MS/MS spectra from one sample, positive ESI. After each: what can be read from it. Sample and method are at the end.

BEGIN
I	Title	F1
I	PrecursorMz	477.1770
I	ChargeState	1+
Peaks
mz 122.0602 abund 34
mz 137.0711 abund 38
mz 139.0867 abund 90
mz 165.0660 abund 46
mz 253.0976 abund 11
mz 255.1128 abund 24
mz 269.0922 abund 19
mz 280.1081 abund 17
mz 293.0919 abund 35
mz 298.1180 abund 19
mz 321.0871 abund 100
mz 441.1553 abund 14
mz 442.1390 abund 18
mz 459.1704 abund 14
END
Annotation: Tentative formulas, best first: C25H25N4O6+ 0.21. Neutral losses: H2O + NH3 to 442.1390, 2 H2O to 441.1553. Small ions: 139.0867 C7H11N2O+, 137.0711 C7H9N2O+, 122.0602 C7H8NO+. Observed at 280 s.

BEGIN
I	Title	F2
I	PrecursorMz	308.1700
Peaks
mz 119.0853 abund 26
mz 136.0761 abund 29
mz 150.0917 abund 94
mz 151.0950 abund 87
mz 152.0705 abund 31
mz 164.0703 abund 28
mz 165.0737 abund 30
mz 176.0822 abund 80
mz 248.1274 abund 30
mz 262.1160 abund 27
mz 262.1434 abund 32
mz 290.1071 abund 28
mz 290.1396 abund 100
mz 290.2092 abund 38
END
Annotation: Small ions: 150.0917 C9H12NO+, 136.0761 C8H10NO+. Possible markers: 136.0761 (tyrosine immonium). Observed at 283 s.

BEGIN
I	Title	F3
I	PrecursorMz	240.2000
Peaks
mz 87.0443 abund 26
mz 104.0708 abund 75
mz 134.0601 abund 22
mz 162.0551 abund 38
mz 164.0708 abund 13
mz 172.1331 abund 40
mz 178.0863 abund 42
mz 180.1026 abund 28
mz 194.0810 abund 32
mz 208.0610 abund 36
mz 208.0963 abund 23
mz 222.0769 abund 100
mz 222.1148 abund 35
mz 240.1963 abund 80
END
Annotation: Unassigned. Observed at 296 s.

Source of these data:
Organism: Pseudo-nitzschia hasleana
MS platform: Q-Exactive
Preparation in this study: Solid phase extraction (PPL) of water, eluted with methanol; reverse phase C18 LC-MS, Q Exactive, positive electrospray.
Material: culture dissolved organic matter
Extract: filtered (DOM)
Study: Pseudonitzschia Metabolomes
